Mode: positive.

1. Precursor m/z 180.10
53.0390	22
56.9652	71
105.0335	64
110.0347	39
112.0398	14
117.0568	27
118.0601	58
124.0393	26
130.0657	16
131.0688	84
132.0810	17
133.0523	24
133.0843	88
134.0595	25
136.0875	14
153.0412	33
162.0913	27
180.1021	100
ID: Low-mass fragments fit 124.0393 C6H6NO2+, 110.0347 C4H4N3O+, 53.0390 C4H5+. Formula: undetermined. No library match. tR 8.0 min.

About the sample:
Sample origin: Homo sapiens
Mass spectrometer: Q Exactive
Preparation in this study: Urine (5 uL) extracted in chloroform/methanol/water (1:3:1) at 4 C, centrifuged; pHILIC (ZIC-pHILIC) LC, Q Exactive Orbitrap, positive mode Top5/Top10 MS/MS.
Material: urine
Smoking: Smoker
Clinical group: resistant hypertension patients
Method: pHILIC, Q Exactive, positive mode MS/MS
Extract: chloroform/methanol/water (1:3:1)
Dataset: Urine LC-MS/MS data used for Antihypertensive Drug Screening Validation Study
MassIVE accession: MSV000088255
